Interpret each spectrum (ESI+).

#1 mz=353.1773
55.9354   3; 69.0707   3; 72.9373   5; 81.0700   4 C6H9+; 83.0857   4 C6H11+; 95.0859   4 C7H11+; 109.1008   4 C8H13+; 133.1017   4; 213.1628   3; 281.1004   3; 331.1365   7; 333.1510   30; 333.1882   3; 335.1663   80 C20H20FN4+; 336.1708   6; 353.1779   100 C20H22FN4O+ precursor
Assignment: The ion is C20H22FN4O+. A better scan would help confirm this. Estimated probability 0.91. It comes off at 6.5 min.

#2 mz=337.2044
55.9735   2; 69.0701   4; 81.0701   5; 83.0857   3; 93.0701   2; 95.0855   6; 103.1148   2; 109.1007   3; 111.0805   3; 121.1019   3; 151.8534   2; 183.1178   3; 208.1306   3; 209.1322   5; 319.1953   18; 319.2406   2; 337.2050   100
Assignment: Neutral losses: H2O to 319.1953. By mass alone: 121.1019 C9H13+, 111.0805 C7H11O+, 109.1007 C8H13+, 95.0855 C7H11+, 93.0701 C7H9+, 83.0857 C6H11+, 81.0701 C6H9+, 69.0701 C5H9+. Candidate ion formulas, none certain: C16H33O5S+ (score 0.16, explains 68%). It comes off at 6.5 min.

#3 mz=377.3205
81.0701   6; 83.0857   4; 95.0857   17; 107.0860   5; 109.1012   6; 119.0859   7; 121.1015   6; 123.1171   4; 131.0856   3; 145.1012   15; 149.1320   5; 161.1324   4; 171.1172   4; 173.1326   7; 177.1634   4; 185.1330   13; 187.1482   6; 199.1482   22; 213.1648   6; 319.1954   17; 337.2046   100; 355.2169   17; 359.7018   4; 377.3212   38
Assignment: Best ion formula, uncertain: C28H41+. A better scan would help confirm this. Much of the strong signal is not assigned to this ion. It comes off at 6.5 min.

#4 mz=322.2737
62.0605   100 C2H8NO+; 67.0546   7 C5H7+; 81.0701   11 C6H9+; 93.0698   6 C7H9+; 95.0855   9 C7H11+; 107.0857   5 C8H11+; 109.1011   6 C8H13+; 121.1013   5 C9H13+; 123.1166   2; 149.1325   4 C11H17+; 243.2115   2; 261.2216   5 C18H29O+; 322.2740   23 C20H36NO2+ precursor
Assignment: A weak lead: NAE 18:3, C20H35NO2, [M+H]+. Estimated probability 0.97. It comes off at 6.6 min.

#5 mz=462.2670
81.0701   14 C6H9+; 85.0650   5 C5H9O+; 93.0697   5 C7H9+; 95.0854   11 C7H11+; 107.0856   12 C8H11+; 109.1013   4 C8H13+; 119.0856   9 C9H11+; 126.0220   100 C2H8NO3S+; 133.1011   11 C10H13+; 135.1162   4; 145.1008   10 C11H13+; 147.1166   10 C11H15+; 157.1014   15 C12H13+; 159.1174   15 C12H15+; 161.1326   5 C12H17+; 171.1167   11 C13H15+; 173.1320   4 C13H17+; 183.1170   4; 185.1326   13 C14H17+; 197.1323   5 C15H17+; 199.1474   19 C15H19+; 201.1642   6 C15H21+; 208.0638   27 C7H14NO4S+; 209.1325   40 C16H17+; 211.1477   4; 213.1634   16 C16H21+; 223.1473   4; 227.1436   25 C16H19O+; 227.1797   14 C17H23+; 229.1590   4; 295.2424   6 C22H31+; 309.2571   5 C23H33+; 319.2417   46 C24H31+; 337.2522   78 C24H33O+; 338.2567   5; 462.2670   65 C26H40NO4S+ precursor
Assignment: Best ion formula, uncertain: C26H40NO4S+. Estimated probability 0.64. It comes off at 6.6 min.

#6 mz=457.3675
69.0701   11 C5H9+; 81.0699   50 C6H9+; 95.0802   11; 95.0853   82 C7H11+; 97.1012   12 C7H13+; 105.0699   19 C8H9+; 107.0856   44 C8H11+; 109.1012   49 C8H13+; 119.0853   40 C9H11+; 121.1011   43 C9H13+; 131.0853   19 C10H11+; 133.1013   38 C10H13+; 135.1168   41 C10H15+; 137.1327   12 C10H17+; 145.1009   39 C11H13+; 147.1166   20 C11H15+; 149.0962   18 C10H13O+; 149.1320   21 C11H17+; 159.1171   60 C12H15+; 161.1327   41 C12H17+; 163.1479   14 C12H19+; 173.1325   42 C13H17+; 175.1483   44 C13H19+; 177.1641   22 C13H21+; 185.1324   12 C14H17+; 187.1487   63 C14H19+; 189.1638   20 C14H21+; 195.1360   10; 201.1640   80 C15H21+; 203.1802   16 C15H23+; 205.1589   14 C14H21O+; 213.1634   14 C16H21+; 215.1799   81 C16H23+; 223.1697   20 C14H23O2+; 397.2685   100; 439.3573   13 C30H47O2+
Assignment: Likely formula C30H48O3 ([M+H]+, ion C30H49O3+). Estimated probability 0.73. It comes off at 6.6 min.

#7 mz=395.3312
75.0768   6; 119.0855   8 C9H11+; 147.1163   11 C11H15+; 175.1477   8 C13H19+; 189.1638   13 C14H21+; 293.2855   9; 369.2178   8; 386.7283   8; 395.3325   100 C28H43O+ precursor
Assignment: Best ion formula, uncertain: C28H43O+. Estimated probability 0.65. It comes off at 6.6 min.
Chance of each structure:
- 1alpha,25-Dihydroxy-2Z-ethylidene-19-norvitamin D3, CC=C1C(O)CC(=CC=C2CCCC3(C)C2CCC3C(C)CCCC(C)(C)O)CC1O as [M+H-2H2O]+, p=22%
- C#CC(C)(O)CCC(C)C1CCC2C3CC=C4CC(C)(O)CCC4(C)C3CCC12C as [M+H-H2O]+, p=5%
- C=C(C)C(OC(C(=C)C)C12CC3CC(CC(C3)C1)C2)C12CC3CC(CC(C3)C1)C2 as [M+H]+, p=4%
- other, p=69%

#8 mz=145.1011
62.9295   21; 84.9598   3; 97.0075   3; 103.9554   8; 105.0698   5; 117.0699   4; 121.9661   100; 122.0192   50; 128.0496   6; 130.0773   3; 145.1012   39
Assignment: Best ion formula, uncertain: C11H13+. May be an in-source fragment. Much of the strong signal is not assigned to this ion. It comes off at 6.6 min.

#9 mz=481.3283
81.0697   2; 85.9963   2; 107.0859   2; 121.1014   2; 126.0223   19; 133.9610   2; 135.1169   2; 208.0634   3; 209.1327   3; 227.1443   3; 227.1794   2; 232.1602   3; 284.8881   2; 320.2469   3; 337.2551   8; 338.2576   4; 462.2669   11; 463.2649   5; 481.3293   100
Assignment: Best ion formula, uncertain: C29H46NaO4+. Another ion of the same compound would help confirm this. It comes off at 6.7 min.

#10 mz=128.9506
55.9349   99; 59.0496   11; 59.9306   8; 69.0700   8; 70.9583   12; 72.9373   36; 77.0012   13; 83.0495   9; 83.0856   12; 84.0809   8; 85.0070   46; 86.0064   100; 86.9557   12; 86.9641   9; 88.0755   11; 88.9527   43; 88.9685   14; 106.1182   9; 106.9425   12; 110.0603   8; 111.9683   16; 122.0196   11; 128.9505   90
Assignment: Reads as inorganic or metal-containing ion. Estimated probability 0.80. It comes off at 6.7 min.

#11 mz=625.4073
97.0261   100 C3H6NaO2+; 247.7841   7; 272.9274   7; 294.9447   7; 331.0449   8; 507.3794   13 C32H52NaO3+; 588.0646   7
Assignment: Best ion formula, uncertain: C36H58NaO7+. Estimated probability 0.73. It comes off at 6.7 min.

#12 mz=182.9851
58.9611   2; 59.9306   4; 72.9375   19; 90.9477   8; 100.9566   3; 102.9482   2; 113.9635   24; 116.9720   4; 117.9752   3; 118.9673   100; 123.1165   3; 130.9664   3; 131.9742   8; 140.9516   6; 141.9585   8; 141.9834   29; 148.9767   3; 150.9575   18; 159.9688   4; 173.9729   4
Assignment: Reads as inorganic or metal-containing ion. Estimated probability 0.80. It comes off at 6.7 min.

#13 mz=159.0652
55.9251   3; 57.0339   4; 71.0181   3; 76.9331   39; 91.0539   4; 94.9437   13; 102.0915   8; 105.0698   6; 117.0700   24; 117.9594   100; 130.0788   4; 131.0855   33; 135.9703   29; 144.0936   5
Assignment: Reads as inorganic or metal-containing ion. A better scan would help confirm this. Estimated probability 0.78. It comes off at 6.7 min.

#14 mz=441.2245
69.0703   4 C5H9+; 78.9060   2; 81.0701   13 C6H9+; 83.0856   2 C6H11+; 93.0699   4 C7H9+; 95.0856   19 C7H11+; 107.0855   9 C8H11+; 109.1011   12 C8H13+; 111.0805   3 C7H11O+; 115.0367   18 C3H8NaO3+; 121.1014   10 C9H13+; 123.1176   3 C9H15+; 133.1011   4 C10H13+; 135.1165   8 C10H15+; 147.1172   3 C11H15+; 149.0957   4 C10H13O+; 159.1168   3 C12H15+; 161.1327   3 C12H17+; 165.0910   24 C10H13O2+; 171.1180   2; 177.1632   3 C13H21+; 189.1632   4 C14H21+; 237.1119   4 C13H17O4+; 441.2250   100 C24H34NaO6+ precursor
Assignment: Best ion formula, uncertain: C24H34NaO6+. Estimated probability 0.53. It comes off at 6.7 min.

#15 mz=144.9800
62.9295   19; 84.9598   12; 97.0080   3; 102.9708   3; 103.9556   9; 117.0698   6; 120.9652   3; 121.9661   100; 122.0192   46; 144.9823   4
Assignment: Reads as inorganic or metal-containing ion. Estimated probability 0.80. It comes off at 6.7 min.

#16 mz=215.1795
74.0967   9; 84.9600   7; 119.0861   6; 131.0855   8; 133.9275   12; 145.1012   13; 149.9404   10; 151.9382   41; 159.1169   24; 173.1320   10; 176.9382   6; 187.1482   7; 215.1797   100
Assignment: The ion is C16H23+. A better scan would help confirm this. It comes off at 6.7 min.

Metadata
Organism: Mus musculus
Instrument: Q Exactive
Method: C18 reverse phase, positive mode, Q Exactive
Strain: C57BL/6N
Sleep: ad libitum
Extract: methanol-water (1:1)
Treatment: BBS (control)
Latitude and longitude as deposited: 42.06 N, 87.67 W
Time: pre sleep deprivation
Material: stool
Title: ONR Primary - Stool
